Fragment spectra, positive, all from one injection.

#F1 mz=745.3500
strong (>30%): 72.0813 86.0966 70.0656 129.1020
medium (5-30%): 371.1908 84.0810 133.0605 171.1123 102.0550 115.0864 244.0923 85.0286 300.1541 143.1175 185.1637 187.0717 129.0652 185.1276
Low-mass fragments fit 115.0864 C5H11N2O+, 102.0550 C4H8NO2+, 86.0966 C5H12N+, 85.0286 C4H5O2+, 84.0810 C5H10N+, 72.0813 C4H10N+, 70.0656 C4H8N+. Possible markers: 86.0966 (leucine or isoleucine immonium), 84.0810 (lysine or pipecolate immonium), 70.0656 (proline immonium). Retention time: 516 s.

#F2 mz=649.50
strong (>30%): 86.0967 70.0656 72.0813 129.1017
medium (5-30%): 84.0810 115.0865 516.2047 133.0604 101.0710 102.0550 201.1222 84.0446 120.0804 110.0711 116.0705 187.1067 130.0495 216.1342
Low-mass fragments fit 130.0495 C5H8NO3+, 120.0804 C8H10N+, 116.0705 C5H10NO2+, 115.0865 C5H11N2O+, 110.0711 C5H8N3+, 102.0550 C4H8NO2+, 101.0710 C4H9N2O+, 86.0967 C5H12N+, 84.0810 C5H10N+, 84.0446 C4H6NO+, 72.0813 C4H10N+, 70.0656 C4H8N+. Possible markers: 86.0967 (leucine or isoleucine immonium), 84.0810 (lysine or pipecolate immonium), 70.0656 (proline immonium). Retention time: 517 s.

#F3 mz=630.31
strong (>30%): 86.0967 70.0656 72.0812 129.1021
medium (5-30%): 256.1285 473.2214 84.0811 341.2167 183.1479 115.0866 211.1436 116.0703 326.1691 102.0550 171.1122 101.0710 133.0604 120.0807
Low-mass fragments fit 120.0807 C8H10N+, 116.0703 C5H10NO2+, 115.0866 C5H11N2O+, 102.0550 C4H8NO2+, 101.0710 C4H9N2O+, 86.0967 C5H12N+, 84.0811 C5H10N+, 72.0812 C4H10N+, 70.0656 C4H8N+. Possible markers: 86.0967 (leucine or isoleucine immonium), 84.0811 (lysine or pipecolate immonium), 70.0656 (proline immonium). Retention time: 517 s.

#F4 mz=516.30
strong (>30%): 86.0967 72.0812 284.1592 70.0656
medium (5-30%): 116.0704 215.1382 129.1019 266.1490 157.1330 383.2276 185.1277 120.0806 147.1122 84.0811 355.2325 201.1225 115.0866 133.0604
Low-mass fragments fit 120.0806 C8H10N+, 116.0704 C5H10NO2+, 115.0866 C5H11N2O+, 86.0967 C5H12N+, 84.0811 C5H10N+, 72.0812 C4H10N+, 70.0656 C4H8N+. Possible markers: 120.0806 (phenylalanine immonium), 86.0967 (leucine or isoleucine immonium), 70.0656 (proline immonium). Retention time: 517 s.

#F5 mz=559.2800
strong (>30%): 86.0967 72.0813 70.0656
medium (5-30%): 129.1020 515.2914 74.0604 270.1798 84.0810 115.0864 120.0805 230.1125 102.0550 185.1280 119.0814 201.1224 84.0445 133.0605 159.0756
Low-mass fragments fit 120.0805 C8H10N+, 119.0814 C4H11N2O2+, 115.0864 C5H11N2O+, 102.0550 C4H8NO2+, 86.0967 C5H12N+, 84.0810 C5H10N+, 84.0445 C4H6NO+, 74.0604 C3H8NO+, 72.0813 C4H10N+, 70.0656 C4H8N+. Possible markers: 120.0805 (phenylalanine immonium), 86.0967 (leucine or isoleucine immonium), 84.0810 (lysine or pipecolate immonium). Retention time: 518 s.

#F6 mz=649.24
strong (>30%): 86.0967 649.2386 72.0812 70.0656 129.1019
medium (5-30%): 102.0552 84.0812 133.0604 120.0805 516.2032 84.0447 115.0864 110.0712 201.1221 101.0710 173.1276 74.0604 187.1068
Low-mass fragments fit 120.0805 C8H10N+, 115.0864 C5H11N2O+, 110.0712 C5H8N3+, 102.0552 C4H8NO2+, 101.0710 C4H9N2O+, 86.0967 C5H12N+, 84.0812 C5H10N+, 84.0447 C4H6NO+, 74.0604 C3H8NO+, 72.0812 C4H10N+, 70.0656 C4H8N+. Possible markers: 120.0805 (phenylalanine immonium), 86.0967 (leucine or isoleucine immonium), 84.0812 (lysine or pipecolate immonium). Retention time: 519 s.

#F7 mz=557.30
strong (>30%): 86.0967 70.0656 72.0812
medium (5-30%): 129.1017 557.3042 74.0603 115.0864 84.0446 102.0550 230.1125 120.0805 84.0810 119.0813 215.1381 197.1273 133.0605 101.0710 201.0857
Low-mass fragments fit 120.0805 C8H10N+, 119.0813 C4H11N2O2+, 115.0864 C5H11N2O+, 102.0550 C4H8NO2+, 101.0710 C4H9N2O+, 86.0967 C5H12N+, 84.0810 C5H10N+, 84.0446 C4H6NO+, 74.0603 C3H8NO+, 72.0812 C4H10N+, 70.0656 C4H8N+. Possible markers: 86.0967 (leucine or isoleucine immonium), 84.0446 (glutamate or glutamine fragment), 70.0656 (proline immonium). Retention time: 519 s.

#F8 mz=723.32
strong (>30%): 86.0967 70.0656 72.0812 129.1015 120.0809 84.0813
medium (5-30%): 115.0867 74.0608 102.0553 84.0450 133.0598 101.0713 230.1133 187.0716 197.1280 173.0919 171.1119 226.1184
Low-mass fragments fit 173.0919 C7H13N2O3+, 120.0809 C8H10N+, 115.0867 C5H11N2O+, 102.0553 C4H8NO2+, 101.0713 C4H9N2O+, 86.0967 C5H12N+, 84.0813 C5H10N+, 84.0450 C4H6NO+, 74.0608 C3H8NO+, 72.0812 C4H10N+, 70.0656 C4H8N+. Possible markers: 120.0809 (phenylalanine immonium), 86.0967 (leucine or isoleucine immonium), 84.0813 (lysine or pipecolate immonium). Retention time: 519 s.

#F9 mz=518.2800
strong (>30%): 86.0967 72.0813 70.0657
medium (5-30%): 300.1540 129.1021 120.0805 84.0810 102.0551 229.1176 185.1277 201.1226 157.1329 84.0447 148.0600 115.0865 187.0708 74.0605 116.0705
Low-mass fragments fit 120.0805 C8H10N+, 116.0705 C5H10NO2+, 115.0865 C5H11N2O+, 102.0551 C4H8NO2+, 86.0967 C5H12N+, 84.0810 C5H10N+, 84.0447 C4H6NO+, 74.0605 C3H8NO+, 72.0813 C4H10N+, 70.0657 C4H8N+. Possible markers: 86.0967 (leucine or isoleucine immonium), 70.0657 (proline immonium). Retention time: 520 s.

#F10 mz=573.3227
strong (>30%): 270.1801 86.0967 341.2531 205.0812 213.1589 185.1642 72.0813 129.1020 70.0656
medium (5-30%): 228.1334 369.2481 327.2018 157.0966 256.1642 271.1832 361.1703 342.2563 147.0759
Low-mass fragments fit 86.0967 C5H12N+, 72.0813 C4H10N+, 70.0656 C4H8N+. Possible markers: 86.0967 (leucine or isoleucine immonium), 70.0656 (proline immonium). Retention time: 521 s.

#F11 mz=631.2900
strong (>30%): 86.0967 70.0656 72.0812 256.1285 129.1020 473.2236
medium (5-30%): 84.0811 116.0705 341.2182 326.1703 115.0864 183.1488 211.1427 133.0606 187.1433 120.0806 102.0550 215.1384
Low-mass fragments fit 120.0806 C8H10N+, 116.0705 C5H10NO2+, 115.0864 C5H11N2O+, 102.0550 C4H8NO2+, 86.0967 C5H12N+, 84.0811 C5H10N+, 72.0812 C4H10N+, 70.0656 C4H8N+. Possible markers: 120.0806 (phenylalanine immonium), 86.0967 (leucine or isoleucine immonium), 84.0811 (lysine or pipecolate immonium). Retention time: 521 s.

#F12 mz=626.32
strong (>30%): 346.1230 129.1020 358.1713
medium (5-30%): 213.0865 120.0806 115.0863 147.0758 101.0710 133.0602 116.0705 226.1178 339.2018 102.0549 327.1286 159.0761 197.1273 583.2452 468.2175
Low-mass fragments fit 159.0761 C6H11N2O3+, 120.0806 C8H10N+, 116.0705 C5H10NO2+, 115.0863 C5H11N2O+, 102.0549 C4H8NO2+, 101.0710 C4H9N2O+. Possible markers: 120.0806 (phenylalanine immonium). Retention time: 522 s.

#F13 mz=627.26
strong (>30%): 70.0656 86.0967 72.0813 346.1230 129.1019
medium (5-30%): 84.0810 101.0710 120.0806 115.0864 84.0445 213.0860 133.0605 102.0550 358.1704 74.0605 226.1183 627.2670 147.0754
Low-mass fragments fit 120.0806 C8H10N+, 115.0864 C5H11N2O+, 102.0550 C4H8NO2+, 101.0710 C4H9N2O+, 86.0967 C5H12N+, 84.0810 C5H10N+, 84.0445 C4H6NO+, 74.0605 C3H8NO+, 72.0813 C4H10N+, 70.0656 C4H8N+. Possible markers: 120.0806 (phenylalanine immonium), 86.0967 (leucine or isoleucine immonium), 84.0810 (lysine or pipecolate immonium). Retention time: 522 s.

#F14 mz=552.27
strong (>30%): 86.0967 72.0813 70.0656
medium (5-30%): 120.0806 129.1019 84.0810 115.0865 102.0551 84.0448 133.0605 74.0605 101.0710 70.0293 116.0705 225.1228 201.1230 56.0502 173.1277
Low-mass fragments fit 120.0806 C8H10N+, 116.0705 C5H10NO2+, 115.0865 C5H11N2O+, 102.0551 C4H8NO2+, 101.0710 C4H9N2O+, 86.0967 C5H12N+, 84.0810 C5H10N+, 84.0448 C4H6NO+, 74.0605 C3H8NO+, 72.0813 C4H10N+, 70.0656 C4H8N+, 70.0293 C3H4NO+, 56.0502 C3H6N+. Possible markers: 120.0806 (phenylalanine immonium), 86.0967 (leucine or isoleucine immonium), 84.0810 (lysine or pipecolate immonium). Retention time: 523 s.

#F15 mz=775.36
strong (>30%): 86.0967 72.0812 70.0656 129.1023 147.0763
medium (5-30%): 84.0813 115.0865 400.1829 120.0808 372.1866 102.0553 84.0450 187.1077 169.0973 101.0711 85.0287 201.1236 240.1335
Low-mass fragments fit 147.0763 C5H11N2O3+, 120.0808 C8H10N+, 115.0865 C5H11N2O+, 102.0553 C4H8NO2+, 101.0711 C4H9N2O+, 86.0967 C5H12N+, 85.0287 C4H5O2+, 84.0813 C5H10N+, 84.0450 C4H6NO+, 72.0812 C4H10N+, 70.0656 C4H8N+. Possible markers: 120.0808 (phenylalanine immonium), 86.0967 (leucine or isoleucine immonium), 84.0813 (lysine or pipecolate immonium). Retention time: 523 s.

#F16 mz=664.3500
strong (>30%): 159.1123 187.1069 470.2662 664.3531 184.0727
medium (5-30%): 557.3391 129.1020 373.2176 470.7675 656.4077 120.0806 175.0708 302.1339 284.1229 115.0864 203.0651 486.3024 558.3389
Low-mass fragments fit 120.0806 C8H10N+, 115.0864 C5H11N2O+. Possible markers: 120.0806 (phenylalanine immonium). Retention time: 524 s.

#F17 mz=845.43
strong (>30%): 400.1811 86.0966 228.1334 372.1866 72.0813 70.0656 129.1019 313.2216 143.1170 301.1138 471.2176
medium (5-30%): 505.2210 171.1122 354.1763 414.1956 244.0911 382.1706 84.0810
Low-mass fragments fit 86.0966 C5H12N+, 84.0810 C5H10N+, 72.0813 C4H10N+, 70.0656 C4H8N+. Possible markers: 84.0810 (lysine or pipecolate immonium), 70.0656 (proline immonium). Retention time: 524 s.

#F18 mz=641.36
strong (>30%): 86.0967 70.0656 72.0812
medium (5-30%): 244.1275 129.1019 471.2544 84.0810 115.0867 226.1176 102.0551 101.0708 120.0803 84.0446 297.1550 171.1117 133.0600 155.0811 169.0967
Low-mass fragments fit 115.0867 C5H11N2O+, 102.0551 C4H8NO2+, 101.0708 C4H9N2O+, 86.0967 C5H12N+, 84.0810 C5H10N+, 84.0446 C4H6NO+, 72.0812 C4H10N+, 70.0656 C4H8N+. Possible markers: 86.0967 (leucine or isoleucine immonium), 84.0810 (lysine or pipecolate immonium), 70.0656 (proline immonium). Retention time: 524 s.

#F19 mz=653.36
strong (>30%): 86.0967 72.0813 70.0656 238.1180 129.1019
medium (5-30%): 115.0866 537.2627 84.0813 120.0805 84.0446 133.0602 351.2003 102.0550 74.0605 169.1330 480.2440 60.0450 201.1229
Low-mass fragments fit 120.0805 C8H10N+, 115.0866 C5H11N2O+, 102.0550 C4H8NO2+, 86.0967 C5H12N+, 84.0813 C5H10N+, 84.0446 C4H6NO+, 74.0605 C3H8NO+, 72.0813 C4H10N+, 70.0656 C4H8N+, 60.0450 C2H6NO+. Possible markers: 120.0805 (phenylalanine immonium), 86.0967 (leucine or isoleucine immonium), 84.0813 (lysine or pipecolate immonium). Retention time: 525 s.

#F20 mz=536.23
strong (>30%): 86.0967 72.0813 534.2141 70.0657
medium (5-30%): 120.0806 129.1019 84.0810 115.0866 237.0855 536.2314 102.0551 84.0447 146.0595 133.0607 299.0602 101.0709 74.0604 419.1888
Low-mass fragments fit 120.0806 C8H10N+, 115.0866 C5H11N2O+, 102.0551 C4H8NO2+, 101.0709 C4H9N2O+, 86.0967 C5H12N+, 84.0810 C5H10N+, 84.0447 C4H6NO+, 74.0604 C3H8NO+, 72.0813 C4H10N+, 70.0657 C4H8N+. Possible markers: 120.0806 (phenylalanine immonium), 86.0967 (leucine or isoleucine immonium), 84.0810 (lysine or pipecolate immonium). Retention time: 525 s.

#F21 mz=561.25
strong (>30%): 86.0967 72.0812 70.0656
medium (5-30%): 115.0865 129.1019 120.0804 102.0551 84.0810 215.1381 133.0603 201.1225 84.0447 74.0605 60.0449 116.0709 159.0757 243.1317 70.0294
Low-mass fragments fit 120.0804 C8H10N+, 116.0709 C5H10NO2+, 115.0865 C5H11N2O+, 102.0551 C4H8NO2+, 86.0967 C5H12N+, 84.0810 C5H10N+, 84.0447 C4H6NO+, 74.0605 C3H8NO+, 72.0812 C4H10N+, 70.0656 C4H8N+, 70.0294 C3H4NO+, 60.0449 C2H6NO+. Possible markers: 120.0804 (phenylalanine immonium), 86.0967 (leucine or isoleucine immonium), 84.0810 (lysine or pipecolate immonium). Retention time: 526 s.

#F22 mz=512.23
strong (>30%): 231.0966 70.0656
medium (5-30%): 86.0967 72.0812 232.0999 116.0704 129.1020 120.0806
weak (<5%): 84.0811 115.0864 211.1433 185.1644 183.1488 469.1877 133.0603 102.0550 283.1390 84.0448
Low-mass fragments fit 120.0806 C8H10N+, 116.0704 C5H10NO2+, 86.0967 C5H12N+, 72.0812 C4H10N+, 70.0656 C4H8N+. Possible markers: 86.0967 (leucine or isoleucine immonium), 70.0656 (proline immonium). Retention time: 527 s.

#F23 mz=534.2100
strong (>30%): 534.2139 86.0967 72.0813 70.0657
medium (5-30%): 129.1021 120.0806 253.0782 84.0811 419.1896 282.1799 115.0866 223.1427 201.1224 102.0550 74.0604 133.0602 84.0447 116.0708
Low-mass fragments fit 120.0806 C8H10N+, 116.0708 C5H10NO2+, 115.0866 C5H11N2O+, 102.0550 C4H8NO2+, 86.0967 C5H12N+, 84.0811 C5H10N+, 84.0447 C4H6NO+, 74.0604 C3H8NO+, 72.0813 C4H10N+, 70.0657 C4H8N+. Possible markers: 120.0806 (phenylalanine immonium), 86.0967 (leucine or isoleucine immonium), 70.0657 (proline immonium). Retention time: 527 s.

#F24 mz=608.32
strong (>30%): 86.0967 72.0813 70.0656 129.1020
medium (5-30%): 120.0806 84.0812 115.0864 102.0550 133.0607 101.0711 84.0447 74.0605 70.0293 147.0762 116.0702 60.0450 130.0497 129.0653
Low-mass fragments fit 147.0762 C5H11N2O3+, 130.0497 C5H8NO3+, 120.0806 C8H10N+, 116.0702 C5H10NO2+, 115.0864 C5H11N2O+, 102.0550 C4H8NO2+, 101.0711 C4H9N2O+, 86.0967 C5H12N+, 84.0812 C5H10N+, 84.0447 C4H6NO+, 74.0605 C3H8NO+, 72.0813 C4H10N+, 70.0656 C4H8N+, 70.0293 C3H4NO+, 60.0450 C2H6NO+. Possible markers: 120.0806 (phenylalanine immonium), 86.0967 (leucine or isoleucine immonium), 84.0812 (lysine or pipecolate immonium). Retention time: 528 s.

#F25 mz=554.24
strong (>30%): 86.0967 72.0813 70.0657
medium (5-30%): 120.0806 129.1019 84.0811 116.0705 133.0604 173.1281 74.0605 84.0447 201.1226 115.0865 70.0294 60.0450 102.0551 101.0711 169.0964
Low-mass fragments fit 120.0806 C8H10N+, 116.0705 C5H10NO2+, 115.0865 C5H11N2O+, 102.0551 C4H8NO2+, 101.0711 C4H9N2O+, 86.0967 C5H12N+, 84.0811 C5H10N+, 84.0447 C4H6NO+, 74.0605 C3H8NO+, 72.0813 C4H10N+, 70.0657 C4H8N+, 70.0294 C3H4NO+, 60.0450 C2H6NO+. Possible markers: 120.0806 (phenylalanine immonium), 86.0967 (leucine or isoleucine immonium), 84.0811 (lysine or pipecolate immonium). Retention time: 528 s.

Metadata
Source: Nostoc punctiforme
Instrument: Q Exactive
Preparation in this study: Colonies and surrounding agar extracted; analysed by UPLC-MS on a Q Exactive.
Run details: extract: agar surrounding colonies; strain: ATCC 29133 (PCC 73102); genotype: pks2 knockout
Study: Nostoc punctiforme ATCC 29133
Repository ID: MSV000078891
